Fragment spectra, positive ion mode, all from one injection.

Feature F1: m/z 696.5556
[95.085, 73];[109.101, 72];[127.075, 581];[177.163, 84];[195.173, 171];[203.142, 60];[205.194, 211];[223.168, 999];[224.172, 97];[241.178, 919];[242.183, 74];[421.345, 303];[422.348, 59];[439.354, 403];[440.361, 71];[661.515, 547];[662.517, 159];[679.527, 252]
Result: Ion C44H74NO5+, likely [M+NH4]+ of C44H70O5; structure open. It comes off at 1055 s.
Peaks: 679.527: C44H71O5+ (loss of NH3); 661.515: C44H69O4+ (loss of H2O + NH3); 439.354: C30H47O2+; 421.345: C30H45O+; 241.178: C14H25O3+; 223.168: C14H23O2+; 205.194: C15H25+; 203.142: C14H19O+; 195.173: C13H23O+; 177.163: C13H21+; 127.075: C7H11O2+; 109.101: C8H13+; 95.085: C7H11+

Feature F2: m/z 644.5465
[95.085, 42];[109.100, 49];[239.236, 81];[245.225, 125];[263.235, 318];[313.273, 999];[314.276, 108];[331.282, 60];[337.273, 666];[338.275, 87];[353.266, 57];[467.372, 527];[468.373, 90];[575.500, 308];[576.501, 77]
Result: Tentative composition C37H74NO7+. It comes off at 1055 s.
Peaks: 353.266: C21H37O4+; 337.273: C21H37O3+; 331.282: C19H39O4+; 313.273: C19H37O3+; 263.235: C18H31O+; 245.225: C18H29+; 239.236: C16H31O+; 109.100: C8H13+; 95.085: C7H11+

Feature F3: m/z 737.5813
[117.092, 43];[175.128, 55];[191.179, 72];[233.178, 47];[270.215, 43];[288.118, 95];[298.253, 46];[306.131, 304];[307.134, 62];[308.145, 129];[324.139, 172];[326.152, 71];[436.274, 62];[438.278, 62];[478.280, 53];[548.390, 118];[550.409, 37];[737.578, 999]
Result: Tentative composition C46H77N2O5+. This ion alone may not settle the call. It comes off at 1055 s.

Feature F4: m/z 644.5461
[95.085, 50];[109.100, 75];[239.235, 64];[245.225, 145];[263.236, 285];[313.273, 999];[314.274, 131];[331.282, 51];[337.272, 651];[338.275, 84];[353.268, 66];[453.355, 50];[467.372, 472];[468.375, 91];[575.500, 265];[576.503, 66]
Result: Tentative composition C37H74NO7+. It comes off at 1056 s.
Peaks: 353.268: C21H37O4+; 337.272: C21H37O3+; 331.282: C19H39O4+; 313.273: C19H37O3+; 263.236: C18H31O+; 245.225: C18H29+; 239.235: C16H31O+; 109.100: C8H13+; 95.085: C7H11+

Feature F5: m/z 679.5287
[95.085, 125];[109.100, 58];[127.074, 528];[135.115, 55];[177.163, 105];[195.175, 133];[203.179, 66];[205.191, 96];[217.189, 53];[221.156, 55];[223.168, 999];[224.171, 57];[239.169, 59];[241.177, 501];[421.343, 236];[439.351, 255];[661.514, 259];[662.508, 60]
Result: Tentative composition C44H71O5+. This ion alone may not settle the call. It comes off at 1057 s.
Peaks: 661.514: C44H69O4+ (loss of H2O); 421.343: C30H45O+; 223.168: C14H23O2+; 203.179: C15H23+; 177.163: C13H21+; 127.074: C7H11O2+; 109.100: C8H13+; 95.085: C7H11+

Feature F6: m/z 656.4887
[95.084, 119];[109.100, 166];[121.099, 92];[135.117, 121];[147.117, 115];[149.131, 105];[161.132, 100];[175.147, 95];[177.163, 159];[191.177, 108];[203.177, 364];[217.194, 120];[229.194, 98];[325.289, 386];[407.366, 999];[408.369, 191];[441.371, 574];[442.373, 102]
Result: Tentative composition C38H67NNaO6+. This ion alone may not settle the call. It comes off at 1058 s.
Peaks: 407.366: C30H47+; 325.289: C24H37+; 229.194: C17H25+; 217.194: C16H25+; 203.177: C15H23+; 191.177: C14H23+; 177.163: C13H21+; 175.147: C13H19+; 147.117: C11H15+; 135.117: C10H15+; 109.100: C8H13+; 95.084: C7H11+

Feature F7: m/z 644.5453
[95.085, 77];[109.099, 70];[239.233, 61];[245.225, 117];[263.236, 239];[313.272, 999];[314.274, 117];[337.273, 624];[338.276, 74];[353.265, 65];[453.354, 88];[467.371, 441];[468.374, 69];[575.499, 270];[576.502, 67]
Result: Tentative composition C37H74NO7+. It comes off at 1058 s.
Peaks: 353.265: C21H37O4+; 337.273: C21H37O3+; 313.272: C19H37O3+; 263.236: C18H31O+; 245.225: C18H29+; 95.085: C7H11+

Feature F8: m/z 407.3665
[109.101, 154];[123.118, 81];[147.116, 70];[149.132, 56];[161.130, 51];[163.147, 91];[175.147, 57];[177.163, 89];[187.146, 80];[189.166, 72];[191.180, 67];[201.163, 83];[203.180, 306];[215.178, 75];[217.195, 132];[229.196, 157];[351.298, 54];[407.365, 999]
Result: Ion C30H47+, likely [M+H-2H2O]+ of C30H50O2; structure open. This scan alone may not settle the call. It comes off at 1059 s.
Peaks: 407.365: C30H47+ precursor; 217.195: C16H25+ (loss of C14H22); 215.178: C16H23+ (loss of C14H24); 203.180: C15H23+; 201.163: C15H21+; 191.180: C14H23+; 187.146: C14H19+; 177.163: C13H21+; 175.147: C13H19+; 163.147: C12H19+; 147.116: C11H15+; 109.101: C8H13+

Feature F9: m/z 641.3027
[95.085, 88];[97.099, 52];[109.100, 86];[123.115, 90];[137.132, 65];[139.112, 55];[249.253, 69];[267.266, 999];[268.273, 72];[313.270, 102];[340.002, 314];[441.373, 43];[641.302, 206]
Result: Small ions: 137.132 C10H17+, 95.085 C7H11+. It comes off at 1060 s.

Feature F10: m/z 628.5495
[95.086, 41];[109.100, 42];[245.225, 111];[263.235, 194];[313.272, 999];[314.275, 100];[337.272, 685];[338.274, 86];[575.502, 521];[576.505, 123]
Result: Tentative composition C37H74NO6+. It comes off at 1064 s.
Peaks: 575.502: C37H67O4+ (loss of 2 H2O + NH3); 337.272: C21H37O3+; 313.272: C19H37O3+; 263.235: C18H31O+; 245.225: C18H29+; 109.100: C8H13+

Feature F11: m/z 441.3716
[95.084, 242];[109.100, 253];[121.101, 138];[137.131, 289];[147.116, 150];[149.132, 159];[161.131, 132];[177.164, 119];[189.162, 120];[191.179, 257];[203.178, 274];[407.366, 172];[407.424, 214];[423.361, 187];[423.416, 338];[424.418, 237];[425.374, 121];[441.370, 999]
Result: Ion formula C30H49O2+; adduct and structure open. Likely class: Prenol lipids. It comes off at 1064 s.
Peaks: 441.370: C30H49O2+ precursor; 423.361: C30H47O+ (loss of H2O); 203.178: C15H23+; 191.179: C14H23+; 189.162: C14H21+; 147.116: C11H15+; 137.131: C10H17+; 109.100: C8H13+

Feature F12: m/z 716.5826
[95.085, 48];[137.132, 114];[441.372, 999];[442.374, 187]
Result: Ion C44H78NO6+, likely [M+NH4]+ of C44H74O6; structure open. It comes off at 1065 s.
Peaks: 441.372: C30H49O2+; 137.132: C10H17+; 95.085: C7H11+

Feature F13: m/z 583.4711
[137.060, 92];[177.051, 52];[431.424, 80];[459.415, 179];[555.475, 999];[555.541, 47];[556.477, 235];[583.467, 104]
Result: Tentative composition C38H63O4+. It comes off at 1066 s.
Peaks: 583.467: C38H63O4+ precursor; 555.475: C37H63O3+ (loss of CO); 459.415: C31H55O2+ (loss of C7H8O2); 431.424: C30H55O+ (loss of C8H8O3)

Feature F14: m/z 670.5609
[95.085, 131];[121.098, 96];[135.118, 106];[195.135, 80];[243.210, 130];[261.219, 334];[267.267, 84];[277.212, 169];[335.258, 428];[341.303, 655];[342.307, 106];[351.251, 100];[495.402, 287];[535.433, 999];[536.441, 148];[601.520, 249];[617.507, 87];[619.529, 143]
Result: Ion formula C39H76NO7+; adduct and structure open. It comes off at 1066 s.
Peaks: 536.441: C33H60O5+•; 495.402: C30H55O5+ (loss of C9H21NO2); 351.251: C21H35O4+; 341.303: C21H41O3+; 335.258: C21H35O3+; 267.267: C18H35O+; 261.219: C18H29O+; 243.210: C18H27+; 95.085: C7H11+

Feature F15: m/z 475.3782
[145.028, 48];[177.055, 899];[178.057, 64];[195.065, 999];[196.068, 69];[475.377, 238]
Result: [M+H]+ of C30H50O4; a weak lead is icosyl (E)-3-(4-hydroxy-3-methoxyphenyl)prop-2-enoate, CCCCCCCCCCCCCCCCCCCCOC(=O)C=Cc1ccc(O)c(OC)c1 or something close to it. Likely class: Cinnamic acids and derivatives. It comes off at 1069 s.
Peaks: 475.377: C30H51O4+ precursor; 195.065: C10H11O4+; 177.055: C10H9O3+; 145.028: C9H5O2+
Chance of each structure for C30H50O4 [M+H]+: icosyl (E)-3-(4-hydroxy-3-methoxyphenyl)prop-2-enoate, CCCCCCCCCCCCCCCCCCCCOC(=O)C=Cc1ccc(O)c(OC)c1: 0.66; other: 0.34

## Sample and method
Organism: Euphorbia myrsinites
Instrument: Maxis II q-TOF
Preparation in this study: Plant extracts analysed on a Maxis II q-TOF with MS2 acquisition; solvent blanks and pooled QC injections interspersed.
Dataset: Various plant parts
Accession: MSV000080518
